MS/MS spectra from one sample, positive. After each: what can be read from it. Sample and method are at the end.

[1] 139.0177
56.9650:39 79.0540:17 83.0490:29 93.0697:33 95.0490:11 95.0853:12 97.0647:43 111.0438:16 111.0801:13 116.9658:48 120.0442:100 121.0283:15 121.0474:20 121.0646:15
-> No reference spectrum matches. No confident formula. Retention 3.6 min.

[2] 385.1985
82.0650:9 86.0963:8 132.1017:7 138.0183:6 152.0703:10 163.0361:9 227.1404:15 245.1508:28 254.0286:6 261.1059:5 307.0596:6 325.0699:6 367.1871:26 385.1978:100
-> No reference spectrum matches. No confident formula. Neutral losses: H2O to 367.1871. Low-mass fragments fit 152.0703 C8H10NO2+, 132.1017 C6H14NO2+, 86.0963 C5H12N+, 82.0650 C5H8N+. Retention 3.7 min.

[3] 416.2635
145.1010:34[C11H13+] 159.1166:47[C12H15+] 187.1479:46[C14H19+] 201.1634:51[C15H21+] 205.1583:25[C14H21O+] 229.1582:29 245.1508:73 247.1686:54 263.1611:95 327.1947:35[C21H27O3+ (H11NO4 lost)] 345.2052:100[C21H29O4+ (H9NO3 lost)] 357.2028:24 363.2161:52[C21H31O5+ (2 H2O + NH3 lost)] 399.2157:42
-> Likely formula C21H34O7 ([M+NH4]+, ion C21H38NO7+). Retention 3.7 min.

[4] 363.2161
109.1010:30[C8H13+] 133.1010:25[C10H13+] 145.1009:44[C11H13+] 159.1165:39[C12H15+] 163.0724:100 177.0881:69 187.1478:70[C14H19+] 201.1634:44[C15H21+] 207.0986:84 247.1688:24[C16H23O2+] 269.1346:34 327.1945:39[C21H27O3+ (2 H2O lost)] 345.2050:70[C21H29O4+ (H2O lost)] 363.2158:35[C21H31O5+ precursor]
-> Likely formula C21H30O5 ([M+H]+, ion C21H31O5+). Retention 3.8 min.

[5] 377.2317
95.0490:45[C6H7O+] 123.0438:100[C7H7O2+] 145.1010:57[C11H13+] 155.0700:29[C8H11O3+] 187.1479:59[C14H19+] 205.1584:47[C14H21O+] 213.1270:25[C15H17O+] 273.1475:39[C17H21O3+] 309.1843:35[C21H25O2+ (CH8O3 lost)] 327.1947:60[C21H27O3+ (CH6O2 lost)] 341.2121:59 359.1473:29 359.2227:63 377.2325:36[C22H33O5+ precursor]
-> Likely formula C22H32O5 ([M+H]+, ion C22H33O5+). Retention 3.9 min.

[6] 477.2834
67.0542:15[C5H7+] 85.0647:72[C5H9O+] 113.0595:56[C6H9O2+] 169.1008:16[C13H13+] 281.1531:15 293.1895:48 311.1999:73[C21H27O2+] 329.2113:35[C21H29O3+] 405.2412:42[C27H33O3+ (H8O4 lost)] 423.2520:50[C27H35O4+ (3 H2O lost)] 441.2624:88[C27H37O5+ (2 H2O lost)] 442.2660:16 459.2729:79[C27H39O6+ (H2O lost)] 477.2847:100[C27H41O7+ precursor]
-> Likely formula C27H40O7 ([M+H]+, ion C27H41O7+). Retention 4.0 min.

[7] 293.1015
95.0854:11[C7H11+] 101.0596:10[C5H9O2+] 109.1010:10[C8H13+] 145.1009:8[C11H13+] 149.0230:14[C8H5O3+] 175.0750:6[C11H11O2+] 201.0906:9[C13H13O2+ (C2H4O4 lost)] 203.0701:6[C12H11O3+ (C3H6O3 lost)] 229.0855:25[C14H13O3+ (CH2O2 + H2O lost)] 257.0803:100[C15H13O4+ (2 H2O lost)] 258.0838:8 275.0910:34[C15H15O5+ (H2O lost)] 275.2000:21 293.1015:7[C15H17O6+ precursor]
-> Likely Altenuene, COc1cc(O)c2c(c1)C1=CC(O)C(O)CC1(C)OC2=O (C15H16O6, [M+H]+). Retention 4.0 min.
Structure candidates for C15H16O6 [M+H]+, most likely first: Altenuene, COc1cc(O)c2c(c1)C1=CC(O)C(O)CC1(C)OC2=O: 0.86; none of these: 0.14

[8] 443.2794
85.0647:10[C5H9O+] 121.0646:12[C8H9O+] 123.0801:12[C8H11O+] 137.0959:11[C9H13O+] 144.0805:16 165.0908:9[C10H13O2+] 171.0916:10 227.1425:10[C16H19O+] 311.1999:12[C21H27O2+] 389.2463:8[C27H33O2+ (3 H2O lost)] 407.2569:28[C27H35O3+ (2 H2O lost)] 425.2675:100[C27H37O4+ (H2O lost)] 426.2714:17 443.2777:41[C27H39O5+ precursor]
-> Likely formula C27H38O5 ([M+H]+, ion C27H39O5+). Retention 4.1 min.
Structure candidates for C27H38O5 [M+H]+, most likely first: CC1CCC2(OC1)OC1CC3C4CC=C5CC(=O)CCC5(C)C4CC(=O)C3(C)C1(O)C2C: 0.13; none of these: 0.87

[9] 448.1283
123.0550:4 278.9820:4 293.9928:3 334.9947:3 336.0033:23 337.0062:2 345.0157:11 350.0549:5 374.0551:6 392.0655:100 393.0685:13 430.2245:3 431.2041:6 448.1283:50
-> Reads as metal adduct ion. Retention 4.1 min.

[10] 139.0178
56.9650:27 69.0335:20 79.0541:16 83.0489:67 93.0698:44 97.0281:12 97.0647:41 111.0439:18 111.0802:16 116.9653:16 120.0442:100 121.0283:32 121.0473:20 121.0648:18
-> Probably not a sample metabolite as such: calcium adduct ion, CaC4H7N2O+. This scan alone may not settle the call. Retention 4.2 min.

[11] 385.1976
86.0963:3 137.0573:2 163.0363:3[C7H8NaO3+] 166.0861:2 183.1129:2 215.1406:2[C13H20NaO+] 225.1231:6 226.1266:1 227.1405:4[C14H20NaO+] 245.1508:52[C14H22NaO2+] 246.1543:5 345.1302:5 367.1866:2 385.1979:100[C21H30NaO5+ precursor]
-> Likely formula C21H30O5 ([M+Na]+, ion C21H30NaO5+). Retention 4.2 min.
Structure candidates for C21H30O5 [M+Na]+, most likely first: Talarolutin A, CC1CC(=O)C2=C(O1)OC1(C)CCC3C(C)(C)C(O)CC(=O)C3(C)C1C2: 0.09; CC1CC(=O)C2=C(O1)OC1(C)CCC3(O)C(C)(C)CCC(=O)C3(C)C1C2: 0.06; none of these: 0.85

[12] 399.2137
86.0963:3 109.1012:3[C8H13+] 145.1009:3[C11H13+] 159.1163:3[C12H15+] 177.0519:27[C8H10NaO3+] 201.1635:3[C15H21+] 227.1407:10[C14H20NaO+] 241.1187:5[C14H18NaO2+] 245.1508:33[C14H22NaO2+] 246.1544:4 259.1299:13[C14H20NaO3+] 337.1587:14 381.2046:8 399.2138:100[C22H32NaO5+ precursor]
-> Likely formula C22H32O5 ([M+Na]+, ion C22H32NaO5+). Retention 4.3 min.

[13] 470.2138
120.0806:3[C8H10N+] 189.9988:3[C5H4NO7+] 193.0491:2 194.0531:1 237.0751:2 238.0789:2 309.0718:1 337.0667:5 365.0616:1 368.1457:1 382.1605:1 426.1876:56[C22H29NNaO6+ (C2H4O lost)] 427.1905:8 470.2138:100[C24H33NNaO7+ precursor]
-> Likely formula C24H33NO7 ([M+Na]+, ion C24H33NNaO7+). Retention 4.3 min.

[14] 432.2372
74.0599:62[C3H8NO+] 102.0548:78[C4H8NO2+] 120.0654:100[C4H10NO3+] 120.0803:52[C8H10N+] 152.1066:41[C9H14NO+] 170.0445:79[C7H8NO4+] 188.0552:86[C7H10NO5+] 267.1740:48[C19H23O+] 392.0656:45 396.2179:46 401.1929:54 413.1931:56 414.2352:57 415.2128:91
-> Likely formula C24H33NO6 ([M+H]+, ion C24H34NO6+). Retention 4.3 min.

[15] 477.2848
58.0653:63 85.0647:50[C5H9O+] 113.0595:45[C6H9O2+] 118.0860:32 185.0919:72 281.1531:34 311.2000:24[C21H27O2+] 392.0657:21 405.2407:30[C27H33O3+ (H8O4 lost)] 417.1801:22 423.2517:54[C27H35O4+ (3 H2O lost)] 441.2617:100[C27H37O5+ (2 H2O lost)] 459.2734:66[C27H39O6+ (H2O lost)] 477.2863:41[C27H41O7+ precursor]
-> Likely formula C27H40O7 ([M+H]+, ion C27H41O7+). This scan alone may not settle the call. Retention 4.3 min.

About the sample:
Sample origin: Alternaria
Instrument: Q Exactive
Preparation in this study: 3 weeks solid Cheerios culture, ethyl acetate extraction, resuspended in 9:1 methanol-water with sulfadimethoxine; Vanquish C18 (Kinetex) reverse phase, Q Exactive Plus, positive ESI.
Material: fungal culture extract
Method: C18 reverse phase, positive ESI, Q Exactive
Time: 3 weeks
Extract: ethyl acetate
Dataset: Chemical and Genetic Fungal Diversity
MassIVE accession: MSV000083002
